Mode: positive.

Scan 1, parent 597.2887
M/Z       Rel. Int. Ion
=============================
597.2892  10000     C28H46NaO12+ (precursor)
423.1993  1992
409.1861  1411
595.3369  681
227.1287  609       C12H19O4+
424.2056  457
213.1079  429
410.1867  425
437.2166  425
107.0878  405
197.0788  387       C8H14NaO4+
139.0760  374       C8H11O2+
409.2405  335
183.0612  322
211.0962  308       C11H15O4+
594.3154  308
231.1369  280
165.0887  263       C8H14NaO2+
Interpretation: Best ion formula, uncertain: C28H46NaO12+. tR 360 s.

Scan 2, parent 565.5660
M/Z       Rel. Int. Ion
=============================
282.2781  10000     C18H36NO+
310.3105  9492      C20H40NO+
311.3131  2700
299.3040  2108      C18H39N2O+
309.3253  1887      C20H41N2+
281.2953  1841      C18H37N2+
327.3372  1823      C20H43N2O+
283.2822  1781
563.3796  957
158.9640  884
226.9514  723
242.8462  598
90.9775   557
328.3409  502
284.2942  497       C18H38NO+
200.9494  483
298.3451  474       C20H44N+
216.9188  465
208.8888  456
563.3064  446
312.3192  387
565.5707  378       C36H73N2O2+ (precursor)
244.8407  363
184.8857  350
Interpretation: [M+H]+ of C36H72N2O2; probably N-[2-(hexadecanoylamino)ethyl]octadecanamide, CCCCCCCCCCCCCCCCCC(=O)NCCNC(=O)CCCCCCCCCCCCCCC or a near isomer. tR 787 s.
Ranked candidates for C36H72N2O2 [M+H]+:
N-[2-(hexadecanoylamino)ethyl]octadecanamide, CCCCCCCCCCCCCCCCCC(=O)NCCNC(=O)CCCCCCCCCCCCCCC: 0.72
none of these: 0.28

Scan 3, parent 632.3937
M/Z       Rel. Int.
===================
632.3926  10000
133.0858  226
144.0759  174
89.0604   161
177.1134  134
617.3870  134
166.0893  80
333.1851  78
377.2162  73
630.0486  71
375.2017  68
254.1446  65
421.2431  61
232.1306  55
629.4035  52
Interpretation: Small ions: 144.0759 C5H10N3O2+, 89.0604 C4H9O2+. Commonly read as 89.0604 (polyethylene glycol unit), though other structures fit. tR 518 s.

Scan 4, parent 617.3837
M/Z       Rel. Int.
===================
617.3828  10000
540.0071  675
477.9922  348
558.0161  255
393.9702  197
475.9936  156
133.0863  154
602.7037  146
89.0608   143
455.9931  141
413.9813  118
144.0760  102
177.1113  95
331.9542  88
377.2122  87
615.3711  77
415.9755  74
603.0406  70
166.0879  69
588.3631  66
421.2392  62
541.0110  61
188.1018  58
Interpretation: Small ions: 144.0760 C5H10N3O2+, 89.0608 C4H9O2+. Commonly read as 89.0608 (polyethylene glycol unit), though other structures fit. tR 520 s.

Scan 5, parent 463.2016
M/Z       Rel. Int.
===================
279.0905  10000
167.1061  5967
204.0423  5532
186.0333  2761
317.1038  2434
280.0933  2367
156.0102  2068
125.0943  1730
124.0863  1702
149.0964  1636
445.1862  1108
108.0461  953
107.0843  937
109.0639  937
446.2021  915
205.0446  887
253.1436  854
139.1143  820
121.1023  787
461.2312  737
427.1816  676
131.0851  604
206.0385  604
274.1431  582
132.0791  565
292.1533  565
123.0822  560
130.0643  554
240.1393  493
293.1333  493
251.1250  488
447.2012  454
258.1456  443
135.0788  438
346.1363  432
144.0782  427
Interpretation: Small ions: 131.0851 C10H11+, 121.1023 C9H13+. tR 270 s.

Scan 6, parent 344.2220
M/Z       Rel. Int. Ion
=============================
135.0442  10000     C8H7O2+
344.2235  2522      C21H30NO3+ (precursor)
136.0455  1149
112.0750  1091      C6H10NO+ from *C(=O)N1CCCCC1
86.0969   1032      C5H12N+ from *N1CCCCC1
163.0725  522
168.1371  499
Interpretation: [M+H]+ of C21H29NO3, probably Piperolein B, O=C(CCCCCCC=Cc1ccc2c(c1)OCO2)N1CCCCC1. Class: Benzodioxoles. tR 446 s.
Ranked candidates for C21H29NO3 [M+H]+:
Piperolein B, O=C(CCCCCCC=Cc1ccc2c(c1)OCO2)N1CCCCC1: 0.81
none of these: 0.19

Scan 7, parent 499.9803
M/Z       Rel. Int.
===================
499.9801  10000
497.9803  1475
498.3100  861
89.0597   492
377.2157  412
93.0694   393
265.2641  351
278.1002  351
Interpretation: Small ions: 93.0694 C7H9+, 89.0597 C4H9O2+. Commonly read as 89.0597 (polyethylene glycol unit), though other structures fit. tR 530 s.

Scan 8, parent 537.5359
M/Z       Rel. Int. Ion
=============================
282.2794  10000     C18H36NO+
299.3047  2059      C18H39N2O+
281.2958  1754      C18H37N2+
283.2815  1730
300.3094  474
537.5369  278       C34H69N2O2+ (precursor)
Interpretation: Tentatively N-[2-(hexadecanoylamino)ethyl]hexadecanamide, CCCCCCCCCCCCCCCC(=O)NCCNC(=O)CCCCCCCCCCCCCCC or a related isomer (C34H68N2O2, [M+H]+). Class: Fatty Acyls. tR 719 s.
Ranked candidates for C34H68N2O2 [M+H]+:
N-[2-(hexadecanoylamino)ethyl]hexadecanamide, CCCCCCCCCCCCCCCC(=O)NCCNC(=O)CCCCCCCCCCCCCCC: 0.68
none of these: 0.32

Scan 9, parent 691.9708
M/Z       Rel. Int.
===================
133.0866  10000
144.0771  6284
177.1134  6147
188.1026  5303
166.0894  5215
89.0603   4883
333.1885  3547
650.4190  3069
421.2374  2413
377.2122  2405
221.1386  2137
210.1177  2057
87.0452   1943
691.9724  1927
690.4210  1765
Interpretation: Small ions: 133.0866 C6H13O3+, 89.0603 C4H9O2+, 87.0452 C4H7O2+. Commonly read as 133.0866 (polyethylene glycol unit), 89.0603 (polyethylene glycol unit), though other structures fit. tR 532 s.

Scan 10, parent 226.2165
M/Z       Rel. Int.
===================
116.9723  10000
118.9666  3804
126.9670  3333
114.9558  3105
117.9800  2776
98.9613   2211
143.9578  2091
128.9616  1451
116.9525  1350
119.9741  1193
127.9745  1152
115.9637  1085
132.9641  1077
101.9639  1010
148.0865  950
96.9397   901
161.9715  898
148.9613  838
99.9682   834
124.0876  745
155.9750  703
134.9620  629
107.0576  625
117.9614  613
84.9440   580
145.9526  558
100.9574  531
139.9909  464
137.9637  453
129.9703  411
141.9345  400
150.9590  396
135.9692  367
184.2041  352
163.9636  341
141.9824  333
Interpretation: Best ion formula, uncertain: C14H28NO+. This spectrum alone may not be enough to confirm it. Much of the strong signal is not assigned to this ion. tR 792 s.

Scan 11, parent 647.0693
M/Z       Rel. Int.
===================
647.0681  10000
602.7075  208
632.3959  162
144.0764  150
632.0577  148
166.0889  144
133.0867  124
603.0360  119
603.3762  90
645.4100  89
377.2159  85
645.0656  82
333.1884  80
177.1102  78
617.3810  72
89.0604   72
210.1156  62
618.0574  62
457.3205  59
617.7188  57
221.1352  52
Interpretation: Small ions: 144.0764 C5H10N3O2+, 133.0867 C6H13O3+, 89.0604 C4H9O2+. Commonly read as 133.0867 (polyethylene glycol unit), 89.0604 (polyethylene glycol unit), though other structures fit. tR 518 s.

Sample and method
Species: Homo sapiens
Acquired on: maXis
Preparation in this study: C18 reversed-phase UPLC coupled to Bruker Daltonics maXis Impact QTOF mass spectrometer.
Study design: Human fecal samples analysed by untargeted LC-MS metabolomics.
Material: feces
Method: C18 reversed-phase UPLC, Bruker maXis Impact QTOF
Data set: ONR - Human- QTOF
Tags: human, fecal
